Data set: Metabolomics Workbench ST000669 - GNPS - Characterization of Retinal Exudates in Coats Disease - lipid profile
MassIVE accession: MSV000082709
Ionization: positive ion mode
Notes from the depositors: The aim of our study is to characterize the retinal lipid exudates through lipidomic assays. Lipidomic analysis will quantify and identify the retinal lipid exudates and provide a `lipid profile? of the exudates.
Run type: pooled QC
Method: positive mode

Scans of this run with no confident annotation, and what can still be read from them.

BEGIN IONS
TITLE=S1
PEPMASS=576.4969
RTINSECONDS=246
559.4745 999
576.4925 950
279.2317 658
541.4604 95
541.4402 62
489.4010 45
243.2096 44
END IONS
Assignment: Mass differences fit NH3 to 559.4745. Candidate ion formulas, none certain: C36H66NO4+, score 0.83. If right, neutral C36H62O4, [M+NH4]+. Assuming C36H66NO4+: assigned ions: 559.4745 C36H63O4+, 541.4604 C36H61O3+, 279.2317 C18H31O2+, 243.2096 C18H27+.

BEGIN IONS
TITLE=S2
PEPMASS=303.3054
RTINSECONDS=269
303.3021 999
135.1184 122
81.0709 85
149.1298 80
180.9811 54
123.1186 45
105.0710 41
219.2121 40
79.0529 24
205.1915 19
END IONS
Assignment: Small ions: 105.0710 C8H9+, 81.0709 C6H9+.

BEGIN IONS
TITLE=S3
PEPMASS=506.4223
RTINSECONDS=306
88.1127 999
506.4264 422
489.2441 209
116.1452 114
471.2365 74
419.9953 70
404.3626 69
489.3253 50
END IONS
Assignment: Small ions: 88.1127 C5H14N+. Candidate ion formulas, none certain: C31H56NO4+, score 0.09.

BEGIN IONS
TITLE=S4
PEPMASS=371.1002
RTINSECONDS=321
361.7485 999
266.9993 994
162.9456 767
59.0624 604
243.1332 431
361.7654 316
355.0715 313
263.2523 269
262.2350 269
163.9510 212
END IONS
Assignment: Not annotated.

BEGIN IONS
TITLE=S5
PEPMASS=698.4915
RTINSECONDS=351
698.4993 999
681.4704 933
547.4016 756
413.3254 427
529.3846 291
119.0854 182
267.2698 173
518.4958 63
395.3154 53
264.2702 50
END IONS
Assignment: Mass differences fit NH3 to 681.4704. Small ions: 119.0854 C9H11+.

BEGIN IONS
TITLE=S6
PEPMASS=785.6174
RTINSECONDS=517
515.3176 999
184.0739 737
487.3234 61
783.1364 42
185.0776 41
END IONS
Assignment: Ion formula probably C44H86N2O7P+.

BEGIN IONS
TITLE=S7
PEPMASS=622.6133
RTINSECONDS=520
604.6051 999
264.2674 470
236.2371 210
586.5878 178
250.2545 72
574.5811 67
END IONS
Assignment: Tentatively the lipid Cer 40:1;O2 (C40H79NO3, [M+H]+). Estimated probability 0.52.
Peaks:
  604.6051 C40H78NO2+
  264.2674 C18H34N+
  250.2545 C17H32N+
  236.2371 C16H30N+

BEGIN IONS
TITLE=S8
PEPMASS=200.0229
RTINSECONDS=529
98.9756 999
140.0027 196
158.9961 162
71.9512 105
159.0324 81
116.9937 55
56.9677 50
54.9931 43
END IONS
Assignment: Probably not a sample metabolite as such: calcium adduct ion, CaC6H10NO4+. Estimated probability 0.80.

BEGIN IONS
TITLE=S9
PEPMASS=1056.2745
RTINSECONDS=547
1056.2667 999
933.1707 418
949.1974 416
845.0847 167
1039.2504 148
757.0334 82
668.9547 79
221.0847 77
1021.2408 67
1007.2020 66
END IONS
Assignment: Mass differences fit NH3 to 1039.2504, H2O + NH3 to 1021.2408.

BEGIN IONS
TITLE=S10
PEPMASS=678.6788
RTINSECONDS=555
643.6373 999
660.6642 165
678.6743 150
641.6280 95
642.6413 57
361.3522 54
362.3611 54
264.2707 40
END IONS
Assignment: Tentatively the lipid Cer 44:1;O2 (C44H87NO3, [M+H]+). Estimated probability 0.65.
Peaks:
  678.6743 C44H88NO3+ (precursor)
  660.6642 C44H86NO2+
  643.6373 C44H83O2+
  264.2707 C18H34N+

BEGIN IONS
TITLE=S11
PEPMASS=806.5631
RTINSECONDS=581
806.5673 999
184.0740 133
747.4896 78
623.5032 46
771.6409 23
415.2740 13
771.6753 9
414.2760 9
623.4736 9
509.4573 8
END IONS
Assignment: C46H81NO8P+; most likely C46H80NO8P as [M+H]+. No structure assigned. Likely class: Glycerophospholipids. Estimated probability 0.85.
Peaks:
  806.5673 C46H81NO8P+ (precursor)
  509.4573 C32H61O4+
  414.2760 C22H41NO4P+
  184.0740 C5H15NO4P+

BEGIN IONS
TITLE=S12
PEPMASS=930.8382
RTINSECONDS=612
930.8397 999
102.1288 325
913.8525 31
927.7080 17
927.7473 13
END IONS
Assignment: Ion formula probably C59H110NO6+. The selected precursor is its M+2 isotope peak. Estimated probability 0.54.

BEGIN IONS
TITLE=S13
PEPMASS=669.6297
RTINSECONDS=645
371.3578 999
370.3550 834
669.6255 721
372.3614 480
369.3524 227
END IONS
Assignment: Candidate ion formulas, none certain: C44H81N2O2+, score 0.19.

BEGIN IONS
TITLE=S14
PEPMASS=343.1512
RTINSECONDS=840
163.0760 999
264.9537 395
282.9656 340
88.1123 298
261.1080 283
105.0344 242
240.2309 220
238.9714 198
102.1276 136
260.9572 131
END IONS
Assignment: Small ions: 102.1276 C6H16N+, 88.1123 C5H14N+.

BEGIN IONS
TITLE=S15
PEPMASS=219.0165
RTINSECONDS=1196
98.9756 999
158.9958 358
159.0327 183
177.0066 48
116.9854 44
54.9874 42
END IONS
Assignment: Likely metal adduct ion. Estimated probability 0.66.
